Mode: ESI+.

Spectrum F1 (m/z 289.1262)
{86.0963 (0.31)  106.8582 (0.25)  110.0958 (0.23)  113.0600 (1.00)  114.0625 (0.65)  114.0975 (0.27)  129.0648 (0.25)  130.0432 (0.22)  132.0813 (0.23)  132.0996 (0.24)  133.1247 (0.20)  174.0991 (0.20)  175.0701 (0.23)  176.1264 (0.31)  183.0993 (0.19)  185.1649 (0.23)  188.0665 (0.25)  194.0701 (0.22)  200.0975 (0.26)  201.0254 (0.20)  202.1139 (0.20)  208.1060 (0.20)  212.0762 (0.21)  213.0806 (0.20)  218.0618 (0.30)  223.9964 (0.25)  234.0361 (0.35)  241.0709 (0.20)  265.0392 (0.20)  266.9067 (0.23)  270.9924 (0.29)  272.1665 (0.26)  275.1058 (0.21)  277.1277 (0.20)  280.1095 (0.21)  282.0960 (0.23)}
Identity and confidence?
Fragments with one fitting formula: 132.0813 C9H10N+, 86.0963 C5H12N+. Possible markers: 86.0963 (leucine or isoleucine immonium). Retention time: 54 s.

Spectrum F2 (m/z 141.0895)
{95.0848 (0.20)[C7H11+ (loss of CH2O2)]  97.0652 (0.37)[C6H9O+ (loss of C2H4O)]  99.0835 (0.18)  113.0958 (0.17)[C7H13O+ (loss of CO)]  113.9636 (0.22)  141.0912 (1.00)[C8H13O2+ (precursor)]}
Which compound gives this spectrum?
C8H13O2+; most likely C8H12O2 as [M+H]+. No structure assigned. Retention time: 62 s.
Possible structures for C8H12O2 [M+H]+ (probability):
- 28% 3,5,5-Trimethyl-1,2-cyclopentanedione, CC1CC(C)(C)C(=O)C1=O
- 4% 4-oxo-oct-2-enal, CCCCC(=O)C=CC=O
- 3% 3,3-dimethyl-4-propan-2-ylideneoxetan-2-one, CC(C)=C1OC(=O)C1(C)C
- 65% not listed

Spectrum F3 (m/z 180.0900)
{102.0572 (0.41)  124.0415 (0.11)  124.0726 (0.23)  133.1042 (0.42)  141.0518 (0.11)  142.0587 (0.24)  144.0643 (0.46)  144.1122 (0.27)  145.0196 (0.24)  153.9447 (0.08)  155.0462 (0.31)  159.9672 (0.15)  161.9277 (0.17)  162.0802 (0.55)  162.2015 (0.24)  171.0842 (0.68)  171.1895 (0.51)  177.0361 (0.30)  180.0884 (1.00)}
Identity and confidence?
Losses from the precursor: H2O to 162.0802, HCl to 144.1122. Retention time: 85 s.

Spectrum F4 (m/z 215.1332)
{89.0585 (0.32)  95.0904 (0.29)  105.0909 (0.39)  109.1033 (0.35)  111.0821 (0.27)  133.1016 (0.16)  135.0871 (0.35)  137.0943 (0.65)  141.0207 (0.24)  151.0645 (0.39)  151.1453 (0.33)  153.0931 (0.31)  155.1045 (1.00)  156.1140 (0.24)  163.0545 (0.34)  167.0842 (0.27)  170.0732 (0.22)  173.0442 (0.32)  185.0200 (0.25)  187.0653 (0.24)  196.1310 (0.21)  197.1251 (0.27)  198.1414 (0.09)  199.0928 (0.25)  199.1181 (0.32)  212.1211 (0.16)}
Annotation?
Fragments with one fitting formula: 89.0585 C4H9O2+. Possible markers: 89.0585 (polyethylene glycol unit). Retention time: 140 s.

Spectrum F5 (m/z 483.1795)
{104.1113 (0.19)  137.0618 (0.26)  140.0670 (0.19)  163.0622 (0.15)  184.0824 (0.13)  191.1038 (0.33)[C10H16NaO2+]  205.0804 (0.13)  221.1397 (0.13)[C10H21O5+]  223.0510 (0.13)  227.0408 (0.13)[C6H11O9+]  236.1367 (0.14)  238.0839 (0.15)  241.1388 (0.20)[C11H22NaO4+]  251.1353 (0.18)  267.1548 (0.39)[C13H24NaO4+]  269.1313 (0.22)  275.9088 (0.15)  279.1105 (0.21)[C11H19O8+]  280.1206 (0.15)  281.1300 (0.18)  281.1534 (0.13)  283.1504 (0.22)[C13H24NaO5+]  284.1298 (0.13)  298.1213 (0.15)  315.1222 (0.21)  341.1529 (0.16)  363.6593 (0.13)  365.1038 (0.15)  370.1289 (0.13)  371.6743 (0.16)  380.6659 (0.15)  422.1880 (0.17)  433.1840 (0.15)  452.1720 (0.13)  463.2021 (0.24)  483.1823 (1.00)[C21H32NaO11+ (precursor)]}
Best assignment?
Best ion formula, uncertain: C21H32NaO11+. This ion alone may not settle the call. Retention time: 157 s.

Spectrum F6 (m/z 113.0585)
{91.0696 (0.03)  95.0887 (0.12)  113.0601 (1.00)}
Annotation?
Best ion formula, uncertain: C6H9O2+. May be an in-source fragment. Retention time: 173 s.

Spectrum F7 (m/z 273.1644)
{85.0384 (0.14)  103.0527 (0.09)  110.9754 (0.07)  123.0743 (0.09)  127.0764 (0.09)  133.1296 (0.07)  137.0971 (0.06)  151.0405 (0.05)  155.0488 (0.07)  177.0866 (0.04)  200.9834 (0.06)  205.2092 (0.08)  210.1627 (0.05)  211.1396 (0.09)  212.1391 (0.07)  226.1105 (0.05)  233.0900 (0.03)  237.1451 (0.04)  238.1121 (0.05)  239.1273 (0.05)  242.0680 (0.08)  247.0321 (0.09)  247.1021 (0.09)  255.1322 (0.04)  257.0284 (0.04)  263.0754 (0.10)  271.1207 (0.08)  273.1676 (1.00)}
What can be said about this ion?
Losses from the precursor: 2 H2O to 237.1451. Fragments with one fitting formula: 85.0384 C3H5N2O+. Retention time: 174 s.

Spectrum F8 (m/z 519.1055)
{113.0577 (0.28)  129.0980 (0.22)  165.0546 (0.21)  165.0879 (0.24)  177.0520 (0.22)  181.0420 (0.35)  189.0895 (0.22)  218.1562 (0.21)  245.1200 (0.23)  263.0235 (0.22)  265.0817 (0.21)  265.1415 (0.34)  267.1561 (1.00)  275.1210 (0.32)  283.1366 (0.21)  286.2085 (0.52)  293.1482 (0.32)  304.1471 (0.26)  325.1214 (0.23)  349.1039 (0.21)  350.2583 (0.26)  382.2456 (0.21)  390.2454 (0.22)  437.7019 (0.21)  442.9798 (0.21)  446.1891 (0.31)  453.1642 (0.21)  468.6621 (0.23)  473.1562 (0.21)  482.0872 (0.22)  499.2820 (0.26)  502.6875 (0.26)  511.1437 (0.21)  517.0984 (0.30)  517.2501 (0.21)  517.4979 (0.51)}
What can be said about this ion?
Best ion formula, uncertain: C22H24NaO13+. This ion alone may not settle the call. Retention time: 178 s.

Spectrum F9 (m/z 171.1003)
{91.0543 (0.19)[C7H7+ (loss of C2H8O3)]  92.0547 (0.20)  95.0829 (0.22)  109.1015 (0.11)[C8H13+ (loss of CH2O3)]  110.0291 (0.21)  111.0802 (0.19)[C7H11O+ (loss of C2H4O2)]  130.1296 (0.14)  132.0060 (0.22)  153.0927 (1.00)[C9H13O2+ (loss of H2O)]  155.1082 (0.13)}
What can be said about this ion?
Best ion formula, uncertain: C9H15O3+. Retention time: 188 s.

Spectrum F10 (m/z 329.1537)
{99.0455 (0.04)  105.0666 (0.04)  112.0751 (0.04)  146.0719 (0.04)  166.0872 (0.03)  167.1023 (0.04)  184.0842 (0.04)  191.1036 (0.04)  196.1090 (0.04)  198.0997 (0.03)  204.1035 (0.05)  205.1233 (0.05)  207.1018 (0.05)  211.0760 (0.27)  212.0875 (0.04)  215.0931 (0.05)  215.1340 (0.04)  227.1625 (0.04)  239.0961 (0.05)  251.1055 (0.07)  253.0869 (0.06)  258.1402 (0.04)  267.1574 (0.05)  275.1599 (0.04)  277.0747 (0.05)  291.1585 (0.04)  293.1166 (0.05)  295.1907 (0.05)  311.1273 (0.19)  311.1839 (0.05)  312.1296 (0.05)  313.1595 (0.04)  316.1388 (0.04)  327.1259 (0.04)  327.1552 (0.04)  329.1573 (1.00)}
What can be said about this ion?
Losses from the precursor: C6H6 to 251.1055, C6H10O5 to 167.1023. Retention time: 192 s.

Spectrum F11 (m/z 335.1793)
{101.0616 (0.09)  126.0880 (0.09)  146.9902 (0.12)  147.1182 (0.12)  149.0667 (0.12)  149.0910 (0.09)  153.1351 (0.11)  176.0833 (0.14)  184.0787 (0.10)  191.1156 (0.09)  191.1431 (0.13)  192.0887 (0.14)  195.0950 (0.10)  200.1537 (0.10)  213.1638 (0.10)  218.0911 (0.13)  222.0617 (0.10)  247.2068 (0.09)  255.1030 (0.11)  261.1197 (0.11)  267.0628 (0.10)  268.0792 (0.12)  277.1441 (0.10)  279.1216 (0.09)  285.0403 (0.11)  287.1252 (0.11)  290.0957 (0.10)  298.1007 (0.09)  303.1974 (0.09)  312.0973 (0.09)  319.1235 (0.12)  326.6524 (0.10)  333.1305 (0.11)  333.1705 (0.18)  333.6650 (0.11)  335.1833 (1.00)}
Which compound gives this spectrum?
Best ion formula, uncertain: C17H28NaO5+. This ion alone may not settle the call. Retention time: 203 s.

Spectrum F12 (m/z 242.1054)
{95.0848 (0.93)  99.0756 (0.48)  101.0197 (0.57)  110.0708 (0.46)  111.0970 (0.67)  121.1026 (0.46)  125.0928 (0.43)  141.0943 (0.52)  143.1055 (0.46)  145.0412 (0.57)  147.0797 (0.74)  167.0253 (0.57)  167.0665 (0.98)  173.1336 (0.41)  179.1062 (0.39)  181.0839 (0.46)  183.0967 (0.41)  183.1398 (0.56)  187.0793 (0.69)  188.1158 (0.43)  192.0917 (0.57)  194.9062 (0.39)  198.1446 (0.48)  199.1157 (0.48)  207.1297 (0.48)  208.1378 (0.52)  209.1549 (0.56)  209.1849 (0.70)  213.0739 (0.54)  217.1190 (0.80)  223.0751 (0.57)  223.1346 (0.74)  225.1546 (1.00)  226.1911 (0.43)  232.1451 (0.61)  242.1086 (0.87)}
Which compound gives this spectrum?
Fragments with one fitting formula: 121.1026 C9H13+. Retention time: 206 s.

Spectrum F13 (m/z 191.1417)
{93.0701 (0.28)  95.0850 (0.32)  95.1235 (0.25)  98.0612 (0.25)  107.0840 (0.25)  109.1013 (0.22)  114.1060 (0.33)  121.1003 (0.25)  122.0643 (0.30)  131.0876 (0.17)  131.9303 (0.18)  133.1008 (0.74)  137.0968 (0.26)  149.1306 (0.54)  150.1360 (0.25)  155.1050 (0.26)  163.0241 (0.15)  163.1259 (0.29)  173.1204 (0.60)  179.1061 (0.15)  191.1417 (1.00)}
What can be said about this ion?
Best ion formula, uncertain: C13H19O+. This scan alone may not settle the call. Some main peaks are unassigned, so the spectrum may be mixed. Retention time: 215 s.

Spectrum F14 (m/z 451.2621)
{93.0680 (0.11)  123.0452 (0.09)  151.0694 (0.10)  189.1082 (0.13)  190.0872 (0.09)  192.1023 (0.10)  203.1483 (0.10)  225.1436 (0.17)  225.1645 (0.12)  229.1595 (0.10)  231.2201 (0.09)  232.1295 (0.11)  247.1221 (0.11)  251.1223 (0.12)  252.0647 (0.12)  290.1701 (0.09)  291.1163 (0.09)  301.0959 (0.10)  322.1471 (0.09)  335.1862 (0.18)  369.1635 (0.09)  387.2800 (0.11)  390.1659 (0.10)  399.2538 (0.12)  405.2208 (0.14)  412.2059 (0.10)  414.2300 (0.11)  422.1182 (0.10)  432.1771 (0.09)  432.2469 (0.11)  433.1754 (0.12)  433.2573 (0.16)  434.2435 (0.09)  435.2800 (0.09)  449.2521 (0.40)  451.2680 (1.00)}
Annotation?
Losses from the precursor: C2H6O to 405.2208. Ranked ion formulas (unconfirmed): C24H39N2O4S+ (score 0.09, explains 77%). Retention time: 230 s.

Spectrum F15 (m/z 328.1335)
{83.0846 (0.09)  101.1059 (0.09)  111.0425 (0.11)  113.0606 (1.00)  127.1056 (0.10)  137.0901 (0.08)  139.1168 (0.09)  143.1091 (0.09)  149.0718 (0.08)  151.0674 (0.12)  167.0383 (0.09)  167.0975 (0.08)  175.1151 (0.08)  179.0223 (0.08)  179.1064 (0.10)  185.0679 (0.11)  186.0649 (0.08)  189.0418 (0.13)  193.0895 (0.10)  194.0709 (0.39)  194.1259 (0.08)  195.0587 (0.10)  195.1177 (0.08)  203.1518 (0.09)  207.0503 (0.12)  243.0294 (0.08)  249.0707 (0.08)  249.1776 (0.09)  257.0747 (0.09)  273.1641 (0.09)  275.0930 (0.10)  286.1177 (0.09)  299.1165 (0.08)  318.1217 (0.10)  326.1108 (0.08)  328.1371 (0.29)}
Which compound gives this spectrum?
Fragments with one fitting formula: 101.1059 C5H13N2+, 83.0846 C6H11+. Retention time: 277 s.

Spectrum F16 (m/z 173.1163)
{91.0544 (0.14)[C7H7+ (loss of C2H10O3)]  97.0642 (0.11)[C6H9O+ (loss of C3H8O2)]  106.0468 (0.09)  109.1022 (0.71)[C8H13+ (loss of CH2O2 + H2O)]  109.1330 (0.09)  110.1044 (0.17)  119.0862 (0.09)[C9H11+ (loss of 3 H2O)]  135.9662 (0.06)  137.0970 (0.16)[C9H13O+ (loss of 2 H2O)]  150.8375 (0.15)  154.1006 (0.11)  155.0811 (0.10)  155.1039 (0.19)  163.0398 (0.10)  173.1170 (1.00)[C9H17O3+ (precursor)]}
What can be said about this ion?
C9H17O3+; most likely C9H16O3 as [M+H]+. No structure assigned. Retention time: 284 s.
Possible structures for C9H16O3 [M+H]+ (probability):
- 38% Hexacyclonate, O=C(O)CC1(CO)CCCCC1
- 7% 5-ethyl-3-(2-hydroxypropyl)oxolan-2-one, CCC1CC(CC(C)O)C(=O)O1
- 5% 7-ethyl-5-methyl-6,8-dioxabicyclo[3.2.1]octan-2-ol, CCC1OC2(C)CCC(O)C1O2
- 50% not listed

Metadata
Species: Homo sapiens
MS platform: maXis
Time: Week 4
Material: skin swab, lower back
Clinical group: healthy
Method: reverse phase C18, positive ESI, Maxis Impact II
Title: Lululemon clothes study
Keywords: clothes, beauty
